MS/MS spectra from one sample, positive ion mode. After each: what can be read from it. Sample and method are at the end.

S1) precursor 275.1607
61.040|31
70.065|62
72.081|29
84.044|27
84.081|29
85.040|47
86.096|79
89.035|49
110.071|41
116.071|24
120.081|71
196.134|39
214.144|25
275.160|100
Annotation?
Likely formula C12H22N2O5 ([M+H]+, ion C12H23N2O5+). Likely class: Carboxylic acids and derivatives. Estimated probability 0.82. tR 2.2 min.
Peaks:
m/z 70.065 C4H8N+
m/z 72.081 C4H10N+
m/z 84.044 C4H6NO+
m/z 84.081 C5H10N+
m/z 85.040 C3H5N2O+
m/z 86.096 C5H12N+
m/z 89.035 C2H5N2O2+
m/z 116.071 C5H10NO2+
m/z 120.081 C8H10N+
m/z 196.134 C11H18NO2+
m/z 214.144 C11H20NO3+
m/z 275.160 C12H23N2O5+ precursor

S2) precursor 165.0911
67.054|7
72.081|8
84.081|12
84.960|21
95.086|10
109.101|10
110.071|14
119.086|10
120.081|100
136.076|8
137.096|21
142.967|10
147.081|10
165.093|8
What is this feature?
Mass differences fit CO to 137.096, CH2O2 to 119.086. Fragments with one fitting formula: 120.081 C8H10N+, 119.086 C9H11+, 109.101 C8H13+, 95.086 C7H11+, 84.081 C5H10N+, 72.081 C4H10N+, 67.054 C5H7+. Possible markers: 120.081 (phenylalanine immonium). tR 2.3 min.

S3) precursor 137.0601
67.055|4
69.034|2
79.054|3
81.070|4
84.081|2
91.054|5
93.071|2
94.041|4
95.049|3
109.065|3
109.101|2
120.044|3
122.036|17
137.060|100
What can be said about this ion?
Mass differences fit CO to 109.065, C2H2O to 95.049, CO2 to 93.071, CH2O2 to 91.054. Fragments with one fitting formula: 93.071 C7H9+, 91.054 C7H7+, 81.070 C6H9+, 79.054 C6H7+, 67.055 C5H7+. Possible markers: 91.054 (benzyl or tropylium). tR 2.3 min.

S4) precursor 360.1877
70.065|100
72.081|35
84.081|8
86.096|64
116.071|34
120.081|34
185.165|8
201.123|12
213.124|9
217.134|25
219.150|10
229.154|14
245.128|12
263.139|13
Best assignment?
Fragments with one fitting formula: 120.081 C8H10N+, 116.071 C5H10NO2+, 86.096 C5H12N+, 84.081 C5H10N+, 72.081 C4H10N+, 70.065 C4H8N+. Possible markers: 120.081 (phenylalanine immonium), 86.096 (leucine or isoleucine immonium), 70.065 (proline immonium). tR 2.3 min.

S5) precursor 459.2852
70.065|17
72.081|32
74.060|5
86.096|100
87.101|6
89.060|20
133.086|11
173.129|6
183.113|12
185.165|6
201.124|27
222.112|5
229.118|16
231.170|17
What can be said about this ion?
Fragments with one fitting formula: 89.060 C4H9O2+, 86.096 C5H12N+, 74.060 C3H8NO+, 72.081 C4H10N+, 70.065 C4H8N+. Possible markers: 89.060 (polyethylene glycol unit), 86.096 (leucine or isoleucine immonium), 70.065 (proline immonium). tR 2.3 min.

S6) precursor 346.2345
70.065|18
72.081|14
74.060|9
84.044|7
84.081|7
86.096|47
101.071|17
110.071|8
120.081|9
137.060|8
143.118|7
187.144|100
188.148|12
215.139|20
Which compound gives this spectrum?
Tentatively Thr-Leu-Ile, CCC(C)C(NC(=O)C(CC(C)C)NC(=O)C(N)C(C)O)C(=O)O or a related isomer (C16H31N3O5, [M+H]+). Likely class: Polypeptides. Estimated probability 0.52. tR 2.3 min.
Peaks:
m/z 70.065 C4H8N+
m/z 72.081 C4H10N+
m/z 74.060 C3H8NO+
m/z 84.044 C4H6NO+
m/z 84.081 C5H10N+
m/z 86.096 C5H12N+
m/z 101.071 C4H9N2O+
m/z 110.071 C5H8N3+
m/z 120.081 C8H10N+
m/z 137.060 C8H9O2+
m/z 143.118 C7H15N2O+
m/z 187.144 C9H19N2O2+
m/z 215.139 C10H19N2O3+
Structure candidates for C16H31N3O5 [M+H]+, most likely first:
Thr-Ile-Ile, CCC(C)C(NC(=O)C(NC(=O)C(N)C(C)O)C(C)CC)C(=O)O 13%
Thr-Ile-Leu, CCC(C)C(NC(=O)C(N)C(C)O)C(=O)NC(CC(C)C)C(=O)O 7%
Thr-Leu-Ile, CCC(C)C(NC(=O)C(CC(C)C)NC(=O)C(N)C(C)O)C(=O)O 5%
something else 75%

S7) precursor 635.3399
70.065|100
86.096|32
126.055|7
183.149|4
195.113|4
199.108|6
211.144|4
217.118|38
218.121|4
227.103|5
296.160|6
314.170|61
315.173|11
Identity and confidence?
Likely formula C30H46N6O9 ([M+H]+, ion C30H47N6O9+). Estimated probability 0.78. tR 2.3 min.
Peaks:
m/z 70.065 C4H8N+
m/z 86.096 C5H12N+
m/z 126.055 C6H8NO2+
m/z 183.149 C10H19N2O+
m/z 195.113 C10H15N2O2+
m/z 199.108 C9H15N2O3+
m/z 211.144 C11H19N2O2+
m/z 296.160 C14H22N3O4+
m/z 314.170 C14H24N3O5+
Structure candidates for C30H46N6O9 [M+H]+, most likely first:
CC(C)CC(NC(=O)C1CCCN1C(=O)C1CCC(=O)N1)C(=O)N1CCCC1C(=O)N1CCCC1C(=O)NC(C(=O)O)C(C)O (in silico) 12%
something else 88%

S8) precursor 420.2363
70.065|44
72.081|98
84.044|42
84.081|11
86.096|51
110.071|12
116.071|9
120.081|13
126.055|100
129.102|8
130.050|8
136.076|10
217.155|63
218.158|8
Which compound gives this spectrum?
Best ion formula, uncertain: C18H34N3O8+. Estimated probability 0.52. tR 2.3 min.
Peaks:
m/z 70.065 C4H8N+
m/z 72.081 C4H10N+
m/z 84.044 C4H6NO+
m/z 84.081 C5H10N+
m/z 86.096 C5H12N+
m/z 110.071 C5H8N3+
m/z 116.071 C5H10NO2+
m/z 120.081 C8H10N+
m/z 126.055 C6H8NO2+
m/z 129.102 C6H13N2O+
m/z 130.050 C5H8NO3+
m/z 136.076 C8H10NO+
m/z 217.155 C10H21N2O3+

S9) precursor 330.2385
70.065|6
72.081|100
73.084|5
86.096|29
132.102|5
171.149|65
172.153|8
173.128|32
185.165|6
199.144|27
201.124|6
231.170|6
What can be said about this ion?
Likely formula C16H31N3O4 ([M+H]+, ion C16H32N3O4+). Estimated probability 0.96. tR 2.3 min.
Peaks:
m/z 70.065 C4H8N+
m/z 72.081 C4H10N+
m/z 86.096 C5H12N+
m/z 132.102 C6H14NO2+
m/z 171.149 C9H19N2O+
m/z 173.128 C8H17N2O2+
m/z 185.165 C10H21N2O+
m/z 199.144 C10H19N2O2+
m/z 201.124 C9H17N2O3+
m/z 231.170 C11H23N2O3+
Structure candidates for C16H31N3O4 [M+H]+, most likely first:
Val-Val-Leu, CC(C)CC(NC(=O)C(NC(=O)C(N)C(C)C)C(C)C)C(=O)O 29%
Val-Val-Ile, CCC(C)C(NC(=O)C(NC(=O)C(N)C(C)C)C(C)C)C(=O)O 18%
something else 53%

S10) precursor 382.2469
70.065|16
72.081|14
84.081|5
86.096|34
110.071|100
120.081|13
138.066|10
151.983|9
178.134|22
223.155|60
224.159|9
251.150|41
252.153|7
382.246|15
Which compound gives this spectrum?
Tentatively CCC(C)C(NC(=O)C(Cc1cnc[nH]1)NC(=O)C(N)CC(C)C)C(=O)O or a related isomer (C18H31N5O4, [M+H]+). Likely class: Polypeptides. Estimated probability 0.52. tR 2.3 min.
Peaks:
m/z 70.065 C4H8N+
m/z 72.081 C4H10N+
m/z 84.081 C5H10N+
m/z 86.096 C5H12N+
m/z 110.071 C5H8N3+
m/z 120.081 C8H10N+
m/z 138.066 C6H8N3O+
m/z 178.134 C10H16N3+
m/z 223.155 C11H19N4O+
m/z 251.150 C12H19N4O2+
m/z 382.246 C18H32N5O4+ precursor

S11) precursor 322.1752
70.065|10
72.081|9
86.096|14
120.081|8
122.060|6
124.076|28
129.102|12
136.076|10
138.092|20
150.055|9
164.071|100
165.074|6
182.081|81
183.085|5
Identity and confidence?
Best ion formula, uncertain: C16H24N3O4+. Estimated probability 0.79. tR 2.4 min.
Peaks:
m/z 70.065 C4H8N+
m/z 72.081 C4H10N+
m/z 86.096 C5H12N+
m/z 120.081 C8H10N+
m/z 122.060 C7H8NO+
m/z 124.076 C7H10NO+
m/z 129.102 C6H13N2O+
m/z 136.076 C8H10NO+
m/z 138.092 C8H12NO+
m/z 150.055 C8H8NO2+
m/z 164.071 C9H10NO2+
m/z 182.081 C9H12NO3+

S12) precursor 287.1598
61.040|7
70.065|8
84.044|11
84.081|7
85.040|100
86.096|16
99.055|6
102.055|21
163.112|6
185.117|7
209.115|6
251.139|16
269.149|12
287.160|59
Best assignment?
Best ion formula, uncertain: C13H23N2O5+. Estimated probability 0.72. tR 2.4 min.
Peaks:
m/z 70.065 C4H8N+
m/z 84.044 C4H6NO+
m/z 84.081 C5H10N+
m/z 85.040 C3H5N2O+
m/z 86.096 C5H12N+
m/z 99.055 C4H7N2O+
m/z 102.055 C4H8NO2+
m/z 163.112 C11H15O+
m/z 185.117 C10H17O3+
m/z 251.139 C13H19N2O3+
m/z 269.149 C13H21N2O4+
m/z 287.160 C13H23N2O5+ precursor

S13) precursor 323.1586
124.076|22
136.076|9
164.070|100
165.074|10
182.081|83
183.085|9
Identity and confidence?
Best ion formula, uncertain: C16H23N2O5+. Estimated probability 0.51. tR 2.4 min.
Peaks:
m/z 124.076 C7H10NO+
m/z 136.076 C8H10NO+
m/z 164.070 C9H10NO2+
m/z 182.081 C9H12NO3+

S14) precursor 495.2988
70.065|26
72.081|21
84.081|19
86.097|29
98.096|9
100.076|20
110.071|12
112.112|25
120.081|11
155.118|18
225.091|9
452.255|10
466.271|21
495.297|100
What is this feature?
Likely formula C28H38N4O4 ([M+H]+, ion C28H39N4O4+). Estimated probability 0.84. tR 2.4 min.
Peaks:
m/z 70.065 C4H8N+
m/z 72.081 C4H10N+
m/z 84.081 C5H10N+
m/z 86.097 C5H12N+
m/z 98.096 C6H12N+
m/z 100.076 C5H10NO+
m/z 110.071 C5H8N3+
m/z 112.112 C7H14N+
m/z 120.081 C8H10N+
m/z 155.118 C8H15N2O+
m/z 225.091 C15H13O2+
m/z 452.255 C26H34N3O4+
m/z 466.271 C27H36N3O4+
m/z 495.297 C28H39N4O4+ precursor
Structure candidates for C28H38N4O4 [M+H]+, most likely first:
O=C1CC2NCCCNCCCCN(CCCN1)C(=O)CCc1ccc(O)c(c1)Oc1ccc2cc1 (in silico) 17%
something else 83%

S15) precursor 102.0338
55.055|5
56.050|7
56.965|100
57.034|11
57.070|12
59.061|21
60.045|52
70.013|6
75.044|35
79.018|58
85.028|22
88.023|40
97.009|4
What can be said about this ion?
No annotation. tR 2.4 min.

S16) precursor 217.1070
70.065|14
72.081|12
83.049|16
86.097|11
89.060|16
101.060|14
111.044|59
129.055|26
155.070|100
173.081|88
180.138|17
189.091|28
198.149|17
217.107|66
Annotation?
Fragments with one fitting formula: 89.060 C4H9O2+, 86.097 C5H12N+, 72.081 C4H10N+, 70.065 C4H8N+. Possible markers: 89.060 (polyethylene glycol unit). tR 2.4 min.

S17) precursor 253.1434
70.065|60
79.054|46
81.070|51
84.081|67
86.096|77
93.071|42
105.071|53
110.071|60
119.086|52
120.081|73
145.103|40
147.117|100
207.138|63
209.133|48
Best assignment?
Mass differences fit CH2O2 to 207.138. Fragments with one fitting formula: 147.117 C11H15+, 120.081 C8H10N+, 119.086 C9H11+, 93.071 C7H9+, 86.096 C5H12N+, 84.081 C5H10N+, 81.070 C6H9+, 79.054 C6H7+, 70.065 C4H8N+. Possible markers: 120.081 (phenylalanine immonium), 86.096 (leucine or isoleucine immonium), 84.081 (lysine or pipecolate immonium). tR 2.4 min.

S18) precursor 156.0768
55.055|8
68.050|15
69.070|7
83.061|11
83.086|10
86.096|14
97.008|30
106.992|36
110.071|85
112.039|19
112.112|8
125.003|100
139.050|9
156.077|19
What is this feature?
The ion is C6H10N3O2+. Much of the strong signal is not assigned to this ion. tR 2.4 min.

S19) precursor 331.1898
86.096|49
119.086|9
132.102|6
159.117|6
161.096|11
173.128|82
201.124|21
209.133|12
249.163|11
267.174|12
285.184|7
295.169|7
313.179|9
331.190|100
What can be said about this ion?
Mass differences fit H2O to 313.179, CH2O2 + H2O to 267.174. Fragments with one fitting formula: 159.117 C12H15+, 119.086 C9H11+, 86.096 C5H12N+. Possible markers: 86.096 (leucine or isoleucine immonium). tR 2.4 min.

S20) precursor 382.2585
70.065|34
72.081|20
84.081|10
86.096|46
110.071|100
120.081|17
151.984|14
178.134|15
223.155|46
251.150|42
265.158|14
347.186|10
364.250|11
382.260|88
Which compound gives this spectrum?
Likely formula C21H35NO5 ([M+H]+, ion C21H36NO5+). This scan alone may not settle the call. Estimated probability 0.77. tR 2.4 min.
Peaks:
m/z 70.065 C4H8N+
m/z 72.081 C4H10N+
m/z 84.081 C5H10N+
m/z 86.096 C5H12N+
m/z 120.081 C8H10N+
m/z 178.134 C12H18O+•
m/z 223.155 C10H23O5+
m/z 251.150 C14H21NO3+•
m/z 265.158 C19H21O+
m/z 364.250 C21H34NO4+
m/z 382.260 C21H36NO5+ precursor

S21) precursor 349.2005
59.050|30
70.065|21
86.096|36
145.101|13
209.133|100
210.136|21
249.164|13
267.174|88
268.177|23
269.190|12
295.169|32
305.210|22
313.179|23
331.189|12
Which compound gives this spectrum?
Mass differences fit H2O to 331.189, 2 H2O to 313.179, CO2 to 305.210, 3 H2O to 295.169. Fragments with one fitting formula: 145.101 C11H13+, 86.096 C5H12N+, 70.065 C4H8N+, 59.050 C3H7O+. Possible markers: 86.096 (leucine or isoleucine immonium), 70.065 (proline immonium). tR 2.4 min.

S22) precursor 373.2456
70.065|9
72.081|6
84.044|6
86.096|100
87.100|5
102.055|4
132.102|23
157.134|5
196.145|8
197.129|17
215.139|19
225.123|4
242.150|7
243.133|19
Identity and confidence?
Tentatively Gln-Leu-Ile, CCC(C)C(NC(=O)C(CC(C)C)NC(=O)C(N)CCC(N)=O)C(=O)O or a related isomer (C17H32N4O5, [M+H]+). Likely class: Carboxylic acids and derivatives. Estimated probability 0.51. tR 2.4 min.
Peaks:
m/z 70.065 C4H8N+
m/z 72.081 C4H10N+
m/z 84.044 C4H6NO+
m/z 86.096 C5H12N+
m/z 102.055 C4H8NO2+
m/z 132.102 C6H14NO2+
m/z 157.134 C8H17N2O+
m/z 196.145 C10H18N3O+
m/z 197.129 C10H17N2O2+
m/z 215.139 C10H19N2O3+
m/z 225.123 C11H17N2O3+
m/z 242.150 C11H20N3O3+
m/z 243.133 C11H19N2O4+

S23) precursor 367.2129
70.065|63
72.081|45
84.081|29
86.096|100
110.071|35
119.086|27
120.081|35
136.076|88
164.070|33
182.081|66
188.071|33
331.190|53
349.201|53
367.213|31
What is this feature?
Mass differences fit H2O to 349.201, 2 H2O to 331.190. Fragments with one fitting formula: 120.081 C8H10N+, 119.086 C9H11+, 86.096 C5H12N+, 84.081 C5H10N+, 72.081 C4H10N+, 70.065 C4H8N+. Possible markers: 120.081 (phenylalanine immonium), 86.096 (leucine or isoleucine immonium), 84.081 (lysine or pipecolate immonium). tR 2.4 min.

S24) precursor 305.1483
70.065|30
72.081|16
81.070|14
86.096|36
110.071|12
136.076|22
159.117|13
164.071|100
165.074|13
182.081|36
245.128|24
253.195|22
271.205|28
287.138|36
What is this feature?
Best ion formula, uncertain: C16H21N2O4+. This ion alone may not settle the call. Estimated probability 0.52. tR 2.4 min.
Peaks:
m/z 70.065 C4H8N+
m/z 72.081 C4H10N+
m/z 81.070 C6H9+
m/z 86.096 C5H12N+
m/z 136.076 C8H10NO+
m/z 159.117 C12H15+
m/z 164.071 C9H10NO2+
m/z 182.081 C9H12NO3+
m/z 245.128 C14H17N2O2+
m/z 287.138 C16H19N2O3+

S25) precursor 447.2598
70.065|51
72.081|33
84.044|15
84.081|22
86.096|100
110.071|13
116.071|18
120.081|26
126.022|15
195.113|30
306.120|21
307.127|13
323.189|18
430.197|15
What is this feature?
Fragments with one fitting formula: 120.081 C8H10N+, 116.071 C5H10NO2+, 86.096 C5H12N+, 84.081 C5H10N+, 84.044 C4H6NO+, 72.081 C4H10N+, 70.065 C4H8N+. Possible markers: 120.081 (phenylalanine immonium), 86.096 (leucine or isoleucine immonium), 84.081 (lysine or pipecolate immonium). tR 2.5 min.

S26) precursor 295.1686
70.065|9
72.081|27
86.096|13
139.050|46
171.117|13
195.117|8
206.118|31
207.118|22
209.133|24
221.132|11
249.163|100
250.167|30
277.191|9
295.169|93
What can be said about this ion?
Mass differences fit CH2O2 to 249.163. Fragments with one fitting formula: 171.117 C13H15+, 86.096 C5H12N+, 72.081 C4H10N+, 70.065 C4H8N+. tR 2.5 min.

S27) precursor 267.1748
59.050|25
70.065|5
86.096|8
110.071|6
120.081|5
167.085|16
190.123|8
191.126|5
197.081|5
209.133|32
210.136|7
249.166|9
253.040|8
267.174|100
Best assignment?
Fragments with one fitting formula: 86.096 C5H12N+, 59.050 C3H7O+. Possible markers: 86.096 (leucine or isoleucine immonium). tR 2.5 min.

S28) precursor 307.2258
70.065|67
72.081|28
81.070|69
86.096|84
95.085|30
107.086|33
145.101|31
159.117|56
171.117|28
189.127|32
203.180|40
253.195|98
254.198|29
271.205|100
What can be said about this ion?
Mass differences fit 2 H2O to 271.205, 3 H2O to 253.195. Fragments with one fitting formula: 159.117 C12H15+, 145.101 C11H13+, 107.086 C8H11+, 95.085 C7H11+, 86.096 C5H12N+, 81.070 C6H9+, 72.081 C4H10N+, 70.065 C4H8N+. Possible markers: 86.096 (leucine or isoleucine immonium), 70.065 (proline immonium). tR 2.5 min.

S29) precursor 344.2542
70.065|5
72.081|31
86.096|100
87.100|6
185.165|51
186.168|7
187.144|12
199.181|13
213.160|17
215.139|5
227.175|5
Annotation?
Tentatively Val-Leu-Ile, CCC(C)C(NC(=O)C(CC(C)C)NC(=O)C(N)C(C)C)C(=O)O or a related isomer (C17H33N3O4, [M+H]+). Estimated probability 0.52. tR 2.5 min.
Peaks:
m/z 70.065 C4H8N+
m/z 72.081 C4H10N+
m/z 86.096 C5H12N+
m/z 185.165 C10H21N2O+
m/z 187.144 C9H19N2O2+
m/z 199.181 C11H23N2O+
m/z 213.160 C11H21N2O2+
m/z 215.139 C10H19N2O3+
m/z 227.175 C12H23N2O2+
Structure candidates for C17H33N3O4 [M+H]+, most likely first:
Val-Ile-Ile, CCC(C)C(NC(=O)C(NC(=O)C(N)C(C)C)C(C)CC)C(=O)O 6%
Val-Ile-Leu, CCC(C)C(NC(=O)C(N)C(C)C)C(=O)NC(CC(C)C)C(=O)O 4%
Val-Leu-Ile, CCC(C)C(NC(=O)C(CC(C)C)NC(=O)C(N)C(C)C)C(=O)O 3%
something else 87%

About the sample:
Organism: Mus musculus
Acquired on: Q-Exactive
Preparation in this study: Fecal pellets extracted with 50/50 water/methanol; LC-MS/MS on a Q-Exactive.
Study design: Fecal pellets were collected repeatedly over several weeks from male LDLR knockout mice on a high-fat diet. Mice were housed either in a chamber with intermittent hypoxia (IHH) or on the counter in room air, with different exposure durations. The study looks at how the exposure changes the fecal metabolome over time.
Sample: medium: high-fat diet; dose: 8 weeks; treatment: intermittent hypoxia (IHH); genotype: LDLR knockout; extract: 50/50 water/methanol; latitude and longitude as deposited: 32.84 N, 117.26 W; cage: 1; setting: In chamber; time: collection 10; material: feces
Data set: Mouse Fecal Metabolites
Tags: Mouse, Fecal, Feces
